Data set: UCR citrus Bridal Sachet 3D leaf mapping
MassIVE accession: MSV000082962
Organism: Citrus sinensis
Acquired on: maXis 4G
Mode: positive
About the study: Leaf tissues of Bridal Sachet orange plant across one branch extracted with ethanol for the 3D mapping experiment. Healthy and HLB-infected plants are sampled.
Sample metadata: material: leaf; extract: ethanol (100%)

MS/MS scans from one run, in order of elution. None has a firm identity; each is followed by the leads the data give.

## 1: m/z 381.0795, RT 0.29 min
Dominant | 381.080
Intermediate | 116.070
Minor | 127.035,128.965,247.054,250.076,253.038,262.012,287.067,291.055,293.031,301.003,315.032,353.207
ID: Best ion formula, uncertain: C12H22KO11+. Another ion of the same compound would help confirm this.

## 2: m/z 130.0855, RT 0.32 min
Dominant | 84.080 [C5H10N+ loss of CH2O2],130.086 [C6H12NO2+ precursor]
Intermediate | 85.084
Minor | 82.065 [C5H8N+ loss of CH4O2],91.036,108.048,112.054,114.085
ID: Ion C6H12NO2+, likely [M+H]+ of C6H11NO2; structure open. A better scan would help confirm this. Confidence 0.92.
Ranked candidates for C6H11NO2 [M+H]+: Pipecolic acid, O=C(O)C1CCCCN1, p=0.15 | N-Methyl-L-proline, CN1CCCC1C(=O)O, p=0.05 | cycloleucine, NC1(C(=O)O)CCCC1, p=0.04 | something else, p=0.76

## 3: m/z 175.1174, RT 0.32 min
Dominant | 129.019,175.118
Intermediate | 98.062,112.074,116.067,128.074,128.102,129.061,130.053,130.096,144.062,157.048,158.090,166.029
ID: Best ion formula, uncertain: C6H15N4O2+. A better scan would help confirm this.

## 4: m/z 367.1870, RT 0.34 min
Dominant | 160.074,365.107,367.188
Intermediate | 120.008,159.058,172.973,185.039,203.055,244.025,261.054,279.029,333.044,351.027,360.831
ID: Ion formula C18H27N2O6+; adduct and structure open. A better scan would help confirm this.

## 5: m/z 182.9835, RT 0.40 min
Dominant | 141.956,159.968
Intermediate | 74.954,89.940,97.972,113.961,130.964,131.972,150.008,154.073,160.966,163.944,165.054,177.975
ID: Likely inorganic or metal-containing ion. A better scan would help confirm this. Confidence 0.78.

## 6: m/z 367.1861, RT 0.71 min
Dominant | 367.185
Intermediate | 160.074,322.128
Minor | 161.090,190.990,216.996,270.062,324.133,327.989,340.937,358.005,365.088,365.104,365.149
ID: Ion formula C18H27N2O6+; adduct and structure open. A better scan would help confirm this.

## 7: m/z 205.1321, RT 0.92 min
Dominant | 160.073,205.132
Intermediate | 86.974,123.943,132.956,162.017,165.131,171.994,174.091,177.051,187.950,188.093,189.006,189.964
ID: Best ion formula, uncertain: C12H17N2O+. A better scan would help confirm this.

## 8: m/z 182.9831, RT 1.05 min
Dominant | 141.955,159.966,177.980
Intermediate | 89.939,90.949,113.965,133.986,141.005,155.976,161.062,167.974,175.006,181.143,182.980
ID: Likely inorganic or metal-containing ion. Confidence 0.80.

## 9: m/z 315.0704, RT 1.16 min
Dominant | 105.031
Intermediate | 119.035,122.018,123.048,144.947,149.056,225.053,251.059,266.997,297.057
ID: Ion formula C13H15O9+; adduct and structure open. Another ion of the same compound would help confirm this. Much of the strong signal is not assigned to this ion.

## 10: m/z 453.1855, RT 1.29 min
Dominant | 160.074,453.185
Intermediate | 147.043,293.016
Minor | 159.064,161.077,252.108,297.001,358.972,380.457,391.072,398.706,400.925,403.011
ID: Ion formula C21H29N2O9+; adduct and structure open. A better scan would help confirm this.

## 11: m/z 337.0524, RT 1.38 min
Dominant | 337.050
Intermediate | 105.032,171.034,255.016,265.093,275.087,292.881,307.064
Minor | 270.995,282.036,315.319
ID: Ion formula C13H14NaO9+; adduct and structure open. Another ion of the same compound would help confirm this.

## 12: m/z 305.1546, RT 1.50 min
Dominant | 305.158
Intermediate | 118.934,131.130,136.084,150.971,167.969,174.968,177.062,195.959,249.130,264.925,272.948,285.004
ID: Best ion formula, uncertain: C12H26NaO7+. Another ion of the same compound would help confirm this.

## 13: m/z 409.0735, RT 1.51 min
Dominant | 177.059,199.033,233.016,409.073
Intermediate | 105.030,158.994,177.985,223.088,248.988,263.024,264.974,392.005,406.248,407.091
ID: Ion formula C16H18NaO11+; adduct and structure open. A better scan would help confirm this.

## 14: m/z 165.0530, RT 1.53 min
Dominant | 147.043 [C9H7O2+ loss of H2O],165.052 [C9H9O3+ precursor]
Intermediate | 119.046
Minor | 116.986,123.041,142.997,148.045,151.019,152.037,159.969
ID: Ion formula C9H9O3+; adduct and structure open. A better scan would help confirm this. Confidence 0.94.

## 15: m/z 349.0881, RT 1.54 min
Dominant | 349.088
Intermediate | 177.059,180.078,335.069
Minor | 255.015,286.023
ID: Ion formula C15H18NaO8+; adduct and structure open. Another ion of the same compound would help confirm this.

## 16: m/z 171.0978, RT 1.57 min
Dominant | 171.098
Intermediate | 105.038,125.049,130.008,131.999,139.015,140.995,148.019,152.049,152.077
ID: Best ion formula, uncertain: C7H16NaO3+. Another ion of the same compound would help confirm this.

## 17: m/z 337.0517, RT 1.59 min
Dominant | 337.054 [C13H14NaO9+ precursor]
Intermediate | 105.031 [C5H6NaO+]
Minor | 216.307
ID: Ion C13H14NaO9+, likely [M+Na]+ of C13H14O9; structure open. Another ion of the same compound would help confirm this. Confidence 0.93.

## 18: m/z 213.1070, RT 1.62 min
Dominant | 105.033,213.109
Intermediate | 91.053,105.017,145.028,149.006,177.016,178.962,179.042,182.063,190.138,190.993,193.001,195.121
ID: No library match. No confident formula. Losses from the precursor: CH5N to 182.063.

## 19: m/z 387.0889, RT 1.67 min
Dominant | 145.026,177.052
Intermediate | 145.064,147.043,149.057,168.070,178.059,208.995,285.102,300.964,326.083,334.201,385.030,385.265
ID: Ion formula C16H19O11+; adduct and structure open. A better scan would help confirm this. Much of the strong signal is not assigned to this ion.

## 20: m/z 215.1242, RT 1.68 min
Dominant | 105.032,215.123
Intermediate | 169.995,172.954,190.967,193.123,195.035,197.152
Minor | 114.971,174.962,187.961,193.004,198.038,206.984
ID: Ion formula C9H20NaO4+; adduct and structure open. Another ion of the same compound would help confirm this.

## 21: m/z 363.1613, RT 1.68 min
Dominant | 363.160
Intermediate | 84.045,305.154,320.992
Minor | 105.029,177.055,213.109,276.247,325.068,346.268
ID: Best ion formula, uncertain: C15H24N4NaO5+. Another ion of the same compound would help confirm this.

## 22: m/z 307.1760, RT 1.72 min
Dominant | 145.028 [C9H5O2+],149.057,165.089,177.054 [C10H9O3+],307.175 [C15H23N4O3+ precursor]
Intermediate | 131.128 [C5H15N4+],176.945,178.052,194.982,231.052,234.867,245.054,247.140,248.124
ID: [M+H]+ of C15H22N4O3; a weak lead is Feruloyl agmatine, COc1cc(C=CC(=O)NCCCCNC(=N)N)ccc1O or something close to it. Class: Cinnamic acids and derivatives. Confidence 0.68.
Ranked candidates for C15H22N4O3 [M+H]+: Feruloyl agmatine, COc1cc(C=CC(=O)NCCCCNC(=N)N)ccc1O, p=0.44 | something else, p=0.56

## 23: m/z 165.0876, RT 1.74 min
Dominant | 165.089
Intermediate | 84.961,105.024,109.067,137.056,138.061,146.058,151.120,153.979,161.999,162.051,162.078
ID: Ion formula C8H14NaO2+; adduct and structure open. Another ion of the same compound would help confirm this.

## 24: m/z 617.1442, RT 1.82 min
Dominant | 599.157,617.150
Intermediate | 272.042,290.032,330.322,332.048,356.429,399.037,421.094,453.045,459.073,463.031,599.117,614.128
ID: Best ion formula, uncertain: C27H30NaO15+. A better scan would help confirm this.

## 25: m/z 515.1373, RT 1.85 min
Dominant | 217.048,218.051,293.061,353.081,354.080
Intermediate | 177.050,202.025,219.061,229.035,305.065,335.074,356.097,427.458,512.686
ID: Ion formula C22H27O14+; adduct and structure open. A better scan would help confirm this. Much of the strong signal is not assigned to this ion.

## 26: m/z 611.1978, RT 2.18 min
Dominant | 177.054 [C10H9O3+],303.088 [C9H19O11+],413.127 [C15H25O13+]
Intermediate | 129.053 [C6H9O3+],147.066 [C6H11O4+],153.024,171.042 [C11H7O2+],177.071,195.029 [C9H7O5+],304.091,326.951,431.128 [C22H23O9+],475.992,476.050
ID: Likely Hesperidin, COc1ccc(C2CC(=O)c3c(O)cc(OC4OC(COC5OC(C)C(O)C(O)C5O)C(O)C(O)C4O)cc3O2)cc1O or a close isomer (C28H34O15, [M+H]+). Class: Flavonoids. Confidence 0.89.
Ranked candidates for C28H34O15 [M+H]+: Neohesperidin, COc1ccc(C2CC(=O)c3c(O)cc(OC4OC(CO)C(O)C(O)C4OC4OC(C)C(O)C(O)C4O)cc3O2)cc1O, p=0.21 | Hesperidin, COc1ccc(C2CC(=O)c3c(O)cc(OC4OC(COC5OC(C)C(O)C(O)C5O)C(O)C(O)C4O)cc3O2)cc1O, p=0.06 | COc1ccc(C2CC(=O)c3c(O)cc(OC4OC(C)C(O)C(O)C4OC4OC(CO)C(O)C(O)C4O)cc3O2)cc1O, p=0.05 | Clematin, COc1cc(C2CC(=O)c3c(O)cc(OC4OC(COC5OC(C)C(O)C(O)C5O)C(O)C(O)C4O)cc3O2)ccc1O, p=0.03 | something else, p=0.65

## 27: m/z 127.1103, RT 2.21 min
Dominant | 109.101 [C8H13+ loss of H2O]
Intermediate | 110.101,114.042
ID: Ion formula C8H15O+; adduct and structure open. A better scan would help confirm this. Confidence 0.93.

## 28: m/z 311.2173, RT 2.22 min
Dominant | 167.103 [C8H16NaO2+]
Intermediate | 168.106,185.114 [C8H18NaO3+],237.162,246.106,291.109
ID: Best ion formula, uncertain: C16H32NaO4+. A better scan would help confirm this. Confidence 0.83.

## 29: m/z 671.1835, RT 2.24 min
Dominant | 347.077 [C17H15O8+],348.080
Intermediate | 332.057,349.083,426.061,489.080,504.519,509.126 [C23H25O13+]
Minor | 85.026,156.009,233.045 [C12H9O5+],399.072,560.403,573.509
ID: Ion C29H35O18+, likely [M+H]+ of C29H34O18; structure open. Confidence 0.92.
Ranked candidates for C29H34O18 [M+H]+: COc1cc(-c2oc3cc(O)c(OC)c(O)c3c(=O)c2OC2OC(COC3OC(CO)C(O)C(O)C3O)C(O)C(O)C2O)ccc1O, p=0.08 | Limocitrin 3-O-sophoroside, COc1cc(-c2oc3c(OC)c(O)cc(O)c3c(=O)c2OC2OC(CO)C(O)C(O)C2OC2OC(CO)C(O)C(O)C2O)ccc1O, p=0.03 | COc1cc(-c2oc3c(OC)c(O)cc(O)c3c(=O)c2OC2OC(COC3OC(CO)C(O)C(O)C3O)C(O)C(O)C2O)ccc1O (in silico), p=0.03 | something else, p=0.86
